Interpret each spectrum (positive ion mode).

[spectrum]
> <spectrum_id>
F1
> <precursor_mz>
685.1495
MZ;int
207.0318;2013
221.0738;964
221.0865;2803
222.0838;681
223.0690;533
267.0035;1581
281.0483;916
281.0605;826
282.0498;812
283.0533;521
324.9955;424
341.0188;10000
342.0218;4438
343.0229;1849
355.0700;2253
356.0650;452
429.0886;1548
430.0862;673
Likely siloxane background ion. It comes off at 11.8 min.

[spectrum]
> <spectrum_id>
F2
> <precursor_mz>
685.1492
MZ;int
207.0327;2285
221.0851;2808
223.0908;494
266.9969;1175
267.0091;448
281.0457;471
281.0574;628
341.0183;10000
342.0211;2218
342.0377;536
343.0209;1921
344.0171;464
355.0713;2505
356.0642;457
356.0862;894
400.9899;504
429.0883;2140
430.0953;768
Likely siloxane background ion. It comes off at 11.8 min.

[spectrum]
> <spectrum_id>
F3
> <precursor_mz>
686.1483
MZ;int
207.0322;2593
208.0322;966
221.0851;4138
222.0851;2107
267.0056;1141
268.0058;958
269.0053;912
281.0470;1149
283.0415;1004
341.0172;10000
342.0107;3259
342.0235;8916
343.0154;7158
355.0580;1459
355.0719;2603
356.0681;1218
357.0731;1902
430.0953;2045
Likely siloxane background ion. It comes off at 11.9 min.

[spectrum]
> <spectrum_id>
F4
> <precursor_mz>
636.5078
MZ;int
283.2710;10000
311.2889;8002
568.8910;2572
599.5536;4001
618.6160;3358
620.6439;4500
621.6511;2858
Likely inorganic or metal-containing ion. It comes off at 11.0 min.

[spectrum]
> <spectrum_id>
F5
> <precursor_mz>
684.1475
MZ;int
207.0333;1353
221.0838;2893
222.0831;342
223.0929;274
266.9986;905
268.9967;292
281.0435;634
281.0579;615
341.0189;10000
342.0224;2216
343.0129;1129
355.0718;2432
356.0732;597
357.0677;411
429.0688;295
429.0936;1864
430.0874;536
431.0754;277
Likely siloxane background ion. It comes off at 11.9 min.

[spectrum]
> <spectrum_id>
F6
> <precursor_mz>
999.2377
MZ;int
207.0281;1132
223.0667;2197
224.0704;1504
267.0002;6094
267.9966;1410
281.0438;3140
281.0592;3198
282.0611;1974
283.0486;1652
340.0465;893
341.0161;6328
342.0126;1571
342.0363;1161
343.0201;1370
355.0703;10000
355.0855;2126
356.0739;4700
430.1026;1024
Likely siloxane background ion. A better scan would help confirm this. It comes off at 11.4 min.

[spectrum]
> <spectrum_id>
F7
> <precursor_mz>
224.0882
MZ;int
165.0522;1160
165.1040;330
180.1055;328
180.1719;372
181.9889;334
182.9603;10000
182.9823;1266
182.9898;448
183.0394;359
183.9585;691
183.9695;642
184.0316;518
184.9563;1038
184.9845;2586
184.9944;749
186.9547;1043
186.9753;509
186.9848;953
Likely inorganic or metal-containing ion. It comes off at 7.7 min.

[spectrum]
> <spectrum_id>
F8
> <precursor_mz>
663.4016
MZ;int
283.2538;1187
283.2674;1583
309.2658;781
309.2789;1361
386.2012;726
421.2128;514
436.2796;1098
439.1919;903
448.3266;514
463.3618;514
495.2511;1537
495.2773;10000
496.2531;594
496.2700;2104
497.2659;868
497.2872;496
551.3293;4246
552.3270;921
Ion formula probably C42H56NaO5+. This spectrum alone may not be enough to confirm it. Much of the strong signal is not assigned to this ion. It comes off at 9.8 min.

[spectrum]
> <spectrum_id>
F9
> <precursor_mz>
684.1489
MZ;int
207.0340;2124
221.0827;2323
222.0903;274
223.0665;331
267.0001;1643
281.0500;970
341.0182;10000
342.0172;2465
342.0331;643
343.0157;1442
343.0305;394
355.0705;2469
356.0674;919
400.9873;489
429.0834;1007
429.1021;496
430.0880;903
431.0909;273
Likely siloxane background ion. It comes off at 11.8 min.

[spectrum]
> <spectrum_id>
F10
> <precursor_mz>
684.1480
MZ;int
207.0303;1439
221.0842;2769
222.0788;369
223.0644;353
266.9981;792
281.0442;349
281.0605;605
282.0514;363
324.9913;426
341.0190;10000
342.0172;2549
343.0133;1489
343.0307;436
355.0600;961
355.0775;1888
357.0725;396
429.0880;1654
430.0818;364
Likely siloxane background ion. It comes off at 12.0 min.

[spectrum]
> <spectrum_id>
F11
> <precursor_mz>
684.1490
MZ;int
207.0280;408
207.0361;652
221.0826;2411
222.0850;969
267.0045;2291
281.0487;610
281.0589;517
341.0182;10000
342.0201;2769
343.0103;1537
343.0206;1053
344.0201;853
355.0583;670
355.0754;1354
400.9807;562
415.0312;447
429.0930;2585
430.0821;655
Likely siloxane background ion. It comes off at 11.7 min.

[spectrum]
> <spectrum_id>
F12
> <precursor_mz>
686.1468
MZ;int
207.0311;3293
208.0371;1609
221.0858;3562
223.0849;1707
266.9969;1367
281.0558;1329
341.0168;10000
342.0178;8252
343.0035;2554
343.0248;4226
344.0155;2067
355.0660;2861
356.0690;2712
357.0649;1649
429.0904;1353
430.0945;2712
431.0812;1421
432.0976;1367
Likely siloxane background ion. It comes off at 11.9 min.

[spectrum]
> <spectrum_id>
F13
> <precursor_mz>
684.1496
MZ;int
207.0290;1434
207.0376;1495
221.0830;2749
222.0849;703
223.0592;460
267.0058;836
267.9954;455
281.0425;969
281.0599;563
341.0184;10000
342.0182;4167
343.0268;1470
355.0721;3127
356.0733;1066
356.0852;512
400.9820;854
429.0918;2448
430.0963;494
Likely siloxane background ion. It comes off at 11.7 min.

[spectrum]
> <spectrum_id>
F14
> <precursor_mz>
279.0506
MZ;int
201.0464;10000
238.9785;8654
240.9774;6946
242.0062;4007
Likely inorganic or metal-containing ion. A better scan would help confirm this. It comes off at 9.3 min.

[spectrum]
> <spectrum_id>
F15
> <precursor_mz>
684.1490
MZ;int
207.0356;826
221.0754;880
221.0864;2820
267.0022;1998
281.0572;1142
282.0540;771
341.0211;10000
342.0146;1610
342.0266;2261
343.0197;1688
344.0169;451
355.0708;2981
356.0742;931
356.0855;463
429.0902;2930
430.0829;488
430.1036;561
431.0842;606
Likely siloxane background ion. It comes off at 11.7 min.

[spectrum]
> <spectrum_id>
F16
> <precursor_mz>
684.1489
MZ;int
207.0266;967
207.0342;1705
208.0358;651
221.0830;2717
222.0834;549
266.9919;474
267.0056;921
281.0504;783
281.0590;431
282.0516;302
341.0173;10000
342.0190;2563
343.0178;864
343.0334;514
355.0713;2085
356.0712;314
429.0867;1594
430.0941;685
Likely siloxane background ion. It comes off at 11.8 min.

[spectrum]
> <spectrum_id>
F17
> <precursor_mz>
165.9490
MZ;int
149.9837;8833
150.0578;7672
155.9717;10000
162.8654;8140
Likely inorganic or metal-containing ion. It comes off at 8.1 min.

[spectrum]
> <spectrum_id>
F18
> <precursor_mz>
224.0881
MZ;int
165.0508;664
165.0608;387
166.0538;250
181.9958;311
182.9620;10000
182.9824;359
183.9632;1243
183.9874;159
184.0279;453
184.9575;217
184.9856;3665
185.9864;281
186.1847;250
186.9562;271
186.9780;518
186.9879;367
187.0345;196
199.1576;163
Likely inorganic or metal-containing ion. It comes off at 8.2 min.

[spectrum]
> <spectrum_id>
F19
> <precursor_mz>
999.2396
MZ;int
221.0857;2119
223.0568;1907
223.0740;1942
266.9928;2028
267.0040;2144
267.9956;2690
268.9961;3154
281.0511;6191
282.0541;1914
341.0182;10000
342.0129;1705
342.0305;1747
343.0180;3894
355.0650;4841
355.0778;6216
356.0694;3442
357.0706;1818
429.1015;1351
Likely siloxane background ion. A better scan would help confirm this. It comes off at 11.5 min.

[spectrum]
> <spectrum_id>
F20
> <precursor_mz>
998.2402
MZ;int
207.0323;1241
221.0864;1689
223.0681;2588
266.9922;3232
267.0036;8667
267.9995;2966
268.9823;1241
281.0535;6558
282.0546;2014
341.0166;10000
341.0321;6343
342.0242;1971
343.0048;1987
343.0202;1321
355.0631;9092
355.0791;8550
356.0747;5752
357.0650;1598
Likely siloxane background ion. A better scan would help confirm this. It comes off at 11.4 min.

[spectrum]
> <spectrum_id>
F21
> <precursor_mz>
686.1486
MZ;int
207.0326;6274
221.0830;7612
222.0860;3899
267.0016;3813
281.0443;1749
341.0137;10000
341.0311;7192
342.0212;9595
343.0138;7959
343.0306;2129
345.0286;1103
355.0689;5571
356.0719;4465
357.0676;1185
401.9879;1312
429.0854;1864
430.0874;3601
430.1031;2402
Likely siloxane background ion. A better scan would help confirm this. It comes off at 11.8 min.

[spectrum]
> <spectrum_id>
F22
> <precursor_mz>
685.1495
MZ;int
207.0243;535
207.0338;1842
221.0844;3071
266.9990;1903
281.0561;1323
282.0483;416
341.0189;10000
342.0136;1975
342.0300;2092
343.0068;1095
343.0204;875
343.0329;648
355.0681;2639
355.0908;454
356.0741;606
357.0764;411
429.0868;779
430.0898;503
Likely siloxane background ion. It comes off at 11.8 min.

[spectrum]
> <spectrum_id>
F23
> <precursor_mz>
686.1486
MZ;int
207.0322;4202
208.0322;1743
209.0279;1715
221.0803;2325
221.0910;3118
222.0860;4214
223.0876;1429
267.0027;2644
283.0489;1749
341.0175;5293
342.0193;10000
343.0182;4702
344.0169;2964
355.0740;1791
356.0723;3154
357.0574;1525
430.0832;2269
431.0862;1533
Likely siloxane background ion. A better scan would help confirm this. It comes off at 11.8 min.

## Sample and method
Species: Zostera marina
Study design: Eelgrass (Zostera marina) leaf surface and whole tissue metabolites were compared across extraction methods by LC-MS/MS to understand chemical defence against epiphytic yeasts. Surface extracts were obtained by C18 adsorption or isopropanol dipping, and whole leaf extracts by methanol extraction before and after surface removal.
Preparation in this study: Extracts dissolved in MeOH:water 1:1 at 1 mg/mL, 1 uL injected on Acquity UPLC HSS T3 C18 column, water/acetonitrile formic acid gradient, Xevo G2-XS QTOF, DDA MS/MS.
This injection: method: UPLC-QTOF DDA MS/MS, 1 uL injection; material: leaf; extract: leaf surface, C18 solid-phase adsorption, methanol elution
Project: Zostera 171106 CDWpeak 150-1200mz
Tags: seagrass
